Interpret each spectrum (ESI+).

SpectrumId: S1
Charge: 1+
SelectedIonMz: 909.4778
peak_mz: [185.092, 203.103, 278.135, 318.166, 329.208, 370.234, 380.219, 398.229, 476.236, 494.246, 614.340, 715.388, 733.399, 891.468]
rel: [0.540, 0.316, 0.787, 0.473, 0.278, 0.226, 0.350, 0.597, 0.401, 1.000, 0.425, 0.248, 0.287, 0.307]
Neutral losses: H2O to 891.468. Observed at 3.7 min.

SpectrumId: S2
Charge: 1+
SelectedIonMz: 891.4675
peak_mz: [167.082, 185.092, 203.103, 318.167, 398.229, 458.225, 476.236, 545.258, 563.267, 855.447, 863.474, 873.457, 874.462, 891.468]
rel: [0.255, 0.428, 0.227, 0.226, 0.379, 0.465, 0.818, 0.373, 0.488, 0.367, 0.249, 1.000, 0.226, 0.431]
Neutral losses: H2O to 873.457, CO to 863.474, 2 H2O to 855.447. Fragments with one fitting formula: 167.082 C8H11N2O2+. Observed at 3.9 min.

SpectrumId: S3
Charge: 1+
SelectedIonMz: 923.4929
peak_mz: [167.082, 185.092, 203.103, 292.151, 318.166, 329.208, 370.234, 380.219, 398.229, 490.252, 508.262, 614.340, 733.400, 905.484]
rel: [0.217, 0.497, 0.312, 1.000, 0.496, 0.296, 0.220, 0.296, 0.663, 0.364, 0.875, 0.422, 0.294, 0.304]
Neutral losses: H2O to 905.484. Fragments with one fitting formula: 167.082 C8H11N2O2+. Observed at 4.0 min.

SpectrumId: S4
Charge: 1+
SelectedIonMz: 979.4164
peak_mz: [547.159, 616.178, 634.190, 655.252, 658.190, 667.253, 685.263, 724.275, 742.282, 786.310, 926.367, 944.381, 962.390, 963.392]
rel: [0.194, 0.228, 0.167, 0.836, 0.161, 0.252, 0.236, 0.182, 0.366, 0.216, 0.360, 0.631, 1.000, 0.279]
Neutral losses: NH3 to 962.390, H2O + NH3 to 944.381. Observed at 4.0 min.

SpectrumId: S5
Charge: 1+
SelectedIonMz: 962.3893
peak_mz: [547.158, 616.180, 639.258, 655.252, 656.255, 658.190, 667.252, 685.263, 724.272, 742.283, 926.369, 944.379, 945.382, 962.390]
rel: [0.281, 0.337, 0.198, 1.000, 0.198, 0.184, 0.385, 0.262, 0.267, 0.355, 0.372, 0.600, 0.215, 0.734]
Neutral losses: H2O to 944.379, 2 H2O to 926.369. Observed at 4.0 min.

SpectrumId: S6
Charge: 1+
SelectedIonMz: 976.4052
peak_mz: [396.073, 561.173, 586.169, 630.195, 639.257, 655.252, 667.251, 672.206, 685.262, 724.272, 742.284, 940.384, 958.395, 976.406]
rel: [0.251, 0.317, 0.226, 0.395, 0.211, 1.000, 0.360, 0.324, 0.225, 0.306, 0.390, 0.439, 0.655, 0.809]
Neutral losses: H2O to 958.395, 2 H2O to 940.384. Observed at 4.2 min.

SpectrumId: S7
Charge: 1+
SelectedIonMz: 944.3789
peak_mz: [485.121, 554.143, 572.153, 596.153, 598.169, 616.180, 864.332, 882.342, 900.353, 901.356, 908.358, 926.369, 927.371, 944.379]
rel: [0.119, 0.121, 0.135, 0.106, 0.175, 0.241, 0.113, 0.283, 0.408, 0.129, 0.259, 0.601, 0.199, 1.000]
Neutral losses: H2O to 926.369, 2 H2O to 908.358. Observed at 4.2 min.

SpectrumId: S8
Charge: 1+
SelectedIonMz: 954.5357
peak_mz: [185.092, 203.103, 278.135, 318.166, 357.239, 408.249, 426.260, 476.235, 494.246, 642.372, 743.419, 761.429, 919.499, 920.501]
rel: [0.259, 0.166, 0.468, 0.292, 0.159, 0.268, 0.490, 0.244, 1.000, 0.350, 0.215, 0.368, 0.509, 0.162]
Tentative composition C40H76N9O17+. This ion alone may not settle the call. Observed at 4.6 min.
Annotated peaks: m/z 185.092 C8H13N2O3+; m/z 203.103 C8H15N2O4+; m/z 278.135 C10H20N3O6+; m/z 318.166 C13H24N3O6+; m/z 919.499 C40H71N8O16+ (loss of H2O + NH3)

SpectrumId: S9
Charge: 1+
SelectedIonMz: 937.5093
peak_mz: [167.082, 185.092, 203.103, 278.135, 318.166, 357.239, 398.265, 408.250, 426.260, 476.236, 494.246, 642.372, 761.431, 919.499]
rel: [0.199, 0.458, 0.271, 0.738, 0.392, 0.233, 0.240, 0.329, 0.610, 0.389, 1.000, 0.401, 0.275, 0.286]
Ion C40H73N8O17+, likely [M+H]+ of C40H72N8O17; structure open. Observed at 4.7 min.
Annotated peaks: m/z 167.082 C8H11N2O2+; m/z 185.092 C8H13N2O3+; m/z 203.103 C8H15N2O4+; m/z 278.135 C10H20N3O6+; m/z 919.499 C40H71N8O16+ (loss of H2O)

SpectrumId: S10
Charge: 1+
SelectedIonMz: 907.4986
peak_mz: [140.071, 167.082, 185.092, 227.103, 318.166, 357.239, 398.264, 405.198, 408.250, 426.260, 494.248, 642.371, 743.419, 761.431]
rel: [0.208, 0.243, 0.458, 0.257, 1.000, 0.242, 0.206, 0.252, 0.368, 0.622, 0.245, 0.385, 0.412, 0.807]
Fragments with one fitting formula: 167.082 C8H11N2O2+, 140.071 C7H10NO2+. Observed at 4.7 min.

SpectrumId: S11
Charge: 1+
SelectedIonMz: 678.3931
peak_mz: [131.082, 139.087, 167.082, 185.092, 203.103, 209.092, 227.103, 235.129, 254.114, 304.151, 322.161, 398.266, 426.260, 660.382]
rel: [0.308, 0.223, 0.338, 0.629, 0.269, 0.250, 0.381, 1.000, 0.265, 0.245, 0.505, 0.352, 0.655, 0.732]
Formula candidates: C33H57N3NaO10+ (100% of fragment height); C31H52N9O8+ (100% of fragment height). Top candidate: [M+Na]+ of C33H57N3O10. Assuming C33H57N3NaO10+: peaks explained: 660.382 C33H55N3NaO9+, 426.260 C21H36N3O6+, 322.161 C12H24N3O7+, 304.151 C12H22N3O6+, 254.114 C11H16N3O4+, 235.129 C9H19N2O5+, 227.103 C10H15N2O4+, 209.092 C10H13N2O3+, 203.103 C8H15N2O4+, 185.092 C8H13N2O3+, 167.082 C8H11N2O2+, 139.087 C7H11N2O+, 131.082 C5H11N2O2+. Neutral losses: H2O to 660.382. Observed at 4.7 min.

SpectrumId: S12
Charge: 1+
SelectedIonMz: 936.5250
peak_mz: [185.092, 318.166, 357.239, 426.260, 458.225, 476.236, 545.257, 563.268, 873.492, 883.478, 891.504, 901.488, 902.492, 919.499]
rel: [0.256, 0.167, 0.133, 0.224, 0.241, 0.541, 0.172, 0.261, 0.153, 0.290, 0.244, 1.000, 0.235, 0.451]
Tentative composition C56H74NO11+. Observed at 4.8 min.
Annotated peaks: m/z 426.260 C23H38O7+•; m/z 458.225 C33H30O2+•; m/z 476.236 C33H32O3+•; m/z 545.257 C36H35NO4+•; m/z 563.268 C36H37NO5+•; m/z 873.492 C55H69O9+ (loss of CH5NO2); m/z 883.478 C56H67O9+ (loss of 2 H2O + NH3); m/z 891.504 C55H71O10+ (loss of CH3NO); m/z 901.488 C56H69O10+ (loss of H2O + NH3); m/z 919.499 C56H71O11+ (loss of NH3)

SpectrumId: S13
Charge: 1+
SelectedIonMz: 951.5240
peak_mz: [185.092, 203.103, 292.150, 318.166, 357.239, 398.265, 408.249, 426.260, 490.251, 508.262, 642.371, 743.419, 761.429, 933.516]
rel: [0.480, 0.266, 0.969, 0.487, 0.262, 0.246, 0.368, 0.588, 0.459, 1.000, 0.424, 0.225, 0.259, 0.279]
Tentative composition C41H75N8O17+. Observed at 4.8 min.
Annotated peaks: m/z 185.092 C8H13N2O3+; m/z 203.103 C8H15N2O4+; m/z 292.150 C11H22N3O6+; m/z 318.166 C13H24N3O6+; m/z 933.516 C41H73N8O16+ (loss of H2O)

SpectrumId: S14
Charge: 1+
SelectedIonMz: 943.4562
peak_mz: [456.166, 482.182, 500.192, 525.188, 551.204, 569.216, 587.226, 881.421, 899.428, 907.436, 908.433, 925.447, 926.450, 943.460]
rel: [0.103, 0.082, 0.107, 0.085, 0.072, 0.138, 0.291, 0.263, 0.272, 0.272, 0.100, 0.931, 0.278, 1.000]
Neutral losses: H2O to 925.447, 2 H2O to 907.436. Observed at 4.8 min.

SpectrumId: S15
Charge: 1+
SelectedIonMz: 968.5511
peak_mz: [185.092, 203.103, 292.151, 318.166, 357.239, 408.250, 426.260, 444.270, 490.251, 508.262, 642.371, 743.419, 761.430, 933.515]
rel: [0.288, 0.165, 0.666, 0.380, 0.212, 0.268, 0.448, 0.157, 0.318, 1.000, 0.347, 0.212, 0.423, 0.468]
Neutral losses: H2O + NH3 to 933.515. Observed at 4.8 min.

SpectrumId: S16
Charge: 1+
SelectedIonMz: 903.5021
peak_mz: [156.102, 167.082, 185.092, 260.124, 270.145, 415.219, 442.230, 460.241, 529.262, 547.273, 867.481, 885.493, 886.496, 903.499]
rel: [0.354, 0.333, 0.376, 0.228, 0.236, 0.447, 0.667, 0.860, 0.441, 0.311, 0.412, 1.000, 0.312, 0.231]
Neutral losses: H2O to 885.493, 2 H2O to 867.481. Fragments with one fitting formula: 167.082 C8H11N2O2+, 156.102 C8H14NO2+. Observed at 4.8 min.

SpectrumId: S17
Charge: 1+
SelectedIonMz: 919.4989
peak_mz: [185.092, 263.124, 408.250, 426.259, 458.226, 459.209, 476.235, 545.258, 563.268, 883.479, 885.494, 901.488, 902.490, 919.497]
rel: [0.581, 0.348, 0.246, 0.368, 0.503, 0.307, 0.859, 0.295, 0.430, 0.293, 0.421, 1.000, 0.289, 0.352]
Tentative composition C40H71N8O16+. This ion alone may not settle the call. Observed at 4.8 min.
Annotated peaks: m/z 185.092 C8H13N2O3+; m/z 263.124 C10H19N2O6+; m/z 426.259 C21H36N3O6+; m/z 458.226 C19H32N5O8+; m/z 883.479 C40H67N8O14+ (loss of 2 H2O); m/z 901.488 C40H69N8O15+ (loss of H2O); m/z 919.497 precursor

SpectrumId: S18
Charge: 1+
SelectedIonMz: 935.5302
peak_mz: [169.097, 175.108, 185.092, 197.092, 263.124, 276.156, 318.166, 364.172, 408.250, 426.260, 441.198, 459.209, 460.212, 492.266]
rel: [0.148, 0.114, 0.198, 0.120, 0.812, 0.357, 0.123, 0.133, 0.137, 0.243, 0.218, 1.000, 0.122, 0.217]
Fragments with one fitting formula: 169.097 C8H13N2O2+. Observed at 4.8 min.

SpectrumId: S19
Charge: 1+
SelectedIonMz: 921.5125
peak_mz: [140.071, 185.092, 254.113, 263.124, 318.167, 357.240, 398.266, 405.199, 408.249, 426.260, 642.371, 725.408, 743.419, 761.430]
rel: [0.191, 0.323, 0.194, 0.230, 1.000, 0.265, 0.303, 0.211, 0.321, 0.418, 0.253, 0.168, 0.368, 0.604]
Fragments with one fitting formula: 140.071 C7H10NO2+. Observed at 4.9 min.

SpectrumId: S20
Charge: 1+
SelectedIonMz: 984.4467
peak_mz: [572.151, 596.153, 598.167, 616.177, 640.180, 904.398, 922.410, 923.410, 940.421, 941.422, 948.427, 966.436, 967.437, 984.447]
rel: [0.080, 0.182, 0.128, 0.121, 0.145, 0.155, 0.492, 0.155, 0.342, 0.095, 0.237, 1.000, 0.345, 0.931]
Neutral losses: H2O to 966.436, 2 H2O to 948.427. Observed at 5.0 min.

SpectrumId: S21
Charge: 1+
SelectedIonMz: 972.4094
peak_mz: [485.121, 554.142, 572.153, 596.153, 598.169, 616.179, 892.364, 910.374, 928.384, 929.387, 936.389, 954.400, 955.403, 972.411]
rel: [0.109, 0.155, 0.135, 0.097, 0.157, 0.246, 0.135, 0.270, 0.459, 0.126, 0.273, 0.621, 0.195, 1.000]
Neutral losses: H2O to 954.400, 2 H2O to 936.389. Observed at 5.1 min.

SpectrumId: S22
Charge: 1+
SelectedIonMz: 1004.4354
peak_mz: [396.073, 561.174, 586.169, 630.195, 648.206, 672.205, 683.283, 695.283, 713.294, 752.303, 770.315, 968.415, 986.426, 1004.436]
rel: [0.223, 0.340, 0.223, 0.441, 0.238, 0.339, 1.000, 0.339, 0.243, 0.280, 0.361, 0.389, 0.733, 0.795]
Neutral losses: H2O to 986.426, 2 H2O to 968.415. Observed at 5.1 min.

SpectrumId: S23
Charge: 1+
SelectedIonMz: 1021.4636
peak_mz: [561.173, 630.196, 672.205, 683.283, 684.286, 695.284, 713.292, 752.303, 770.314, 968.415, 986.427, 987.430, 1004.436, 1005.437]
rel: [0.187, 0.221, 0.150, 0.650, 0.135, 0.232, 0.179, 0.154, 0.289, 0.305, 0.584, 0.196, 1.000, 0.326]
Neutral losses: NH3 to 1004.436, H2O + NH3 to 986.427. Observed at 5.1 min.

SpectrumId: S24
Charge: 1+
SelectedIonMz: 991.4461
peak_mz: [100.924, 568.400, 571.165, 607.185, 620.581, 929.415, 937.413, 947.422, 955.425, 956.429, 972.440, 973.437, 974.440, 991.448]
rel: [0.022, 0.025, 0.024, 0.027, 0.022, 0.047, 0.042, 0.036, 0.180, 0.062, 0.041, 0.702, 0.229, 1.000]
Neutral losses: H2O to 973.437, 2 H2O to 955.425. Observed at 5.4 min.

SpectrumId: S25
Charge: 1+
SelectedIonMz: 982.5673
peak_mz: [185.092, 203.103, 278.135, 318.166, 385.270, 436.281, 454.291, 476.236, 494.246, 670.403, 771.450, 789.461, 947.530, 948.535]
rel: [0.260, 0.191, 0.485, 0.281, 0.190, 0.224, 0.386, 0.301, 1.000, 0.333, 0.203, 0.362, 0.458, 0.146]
Neutral losses: H2O + NH3 to 947.530. Observed at 5.4 min.

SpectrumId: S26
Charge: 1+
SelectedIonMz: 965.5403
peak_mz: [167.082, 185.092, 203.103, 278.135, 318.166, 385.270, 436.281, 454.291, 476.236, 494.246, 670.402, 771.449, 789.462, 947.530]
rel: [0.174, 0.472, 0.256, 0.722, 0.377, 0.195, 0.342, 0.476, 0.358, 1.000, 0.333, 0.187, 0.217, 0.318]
Neutral losses: H2O to 947.530. Fragments with one fitting formula: 167.082 C8H11N2O2+. Observed at 5.5 min.

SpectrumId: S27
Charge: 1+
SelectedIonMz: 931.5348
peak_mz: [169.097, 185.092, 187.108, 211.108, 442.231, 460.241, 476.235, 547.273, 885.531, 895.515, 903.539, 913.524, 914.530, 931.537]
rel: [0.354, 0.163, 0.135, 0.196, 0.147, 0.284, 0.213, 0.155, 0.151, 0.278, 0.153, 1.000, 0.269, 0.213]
Tentative composition C42H75N8O15+. This ion alone may not settle the call. Observed at 5.5 min.
Annotated peaks: m/z 169.097 C8H13N2O2+; m/z 185.092 C8H13N2O3+; m/z 187.108 C8H15N2O3+; m/z 211.108 C10H15N2O3+; m/z 442.231 C19H32N5O7+; m/z 885.531 C41H73N8O13+ (loss of CH2O2); m/z 895.515 C42H71N8O13+ (loss of 2 H2O); m/z 903.539 C41H75N8O14+ (loss of CO); m/z 913.524 C42H73N8O14+ (loss of H2O); m/z 931.537 precursor

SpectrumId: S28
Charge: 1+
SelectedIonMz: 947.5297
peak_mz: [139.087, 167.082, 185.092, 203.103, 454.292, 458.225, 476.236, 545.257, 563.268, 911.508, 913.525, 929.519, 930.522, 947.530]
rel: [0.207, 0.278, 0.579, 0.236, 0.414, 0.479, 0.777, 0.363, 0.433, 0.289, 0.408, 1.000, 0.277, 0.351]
Neutral losses: H2O to 929.519, 2 H2O to 911.508. Fragments with one fitting formula: 167.082 C8H11N2O2+, 139.087 C7H11N2O+. Observed at 5.5 min.

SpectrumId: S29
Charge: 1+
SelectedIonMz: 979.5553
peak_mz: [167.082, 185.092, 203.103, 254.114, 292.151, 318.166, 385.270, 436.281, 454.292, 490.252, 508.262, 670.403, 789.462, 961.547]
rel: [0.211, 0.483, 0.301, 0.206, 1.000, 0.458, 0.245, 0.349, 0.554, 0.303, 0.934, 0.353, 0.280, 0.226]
Neutral losses: H2O to 961.547. Fragments with one fitting formula: 167.082 C8H11N2O2+. Observed at 5.5 min.

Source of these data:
Organism or sample type: Variovorax sp. OV700
MS platform: Q Exactive
Study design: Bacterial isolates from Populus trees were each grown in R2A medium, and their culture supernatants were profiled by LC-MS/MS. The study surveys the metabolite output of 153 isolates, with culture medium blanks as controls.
Extract: methanol-water (1:1)
Strain: Variovorax sp. OV700
Medium: R2A
Method: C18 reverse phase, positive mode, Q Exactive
Material: culture supernatant
Project: Populus trees 153 microbial isolates
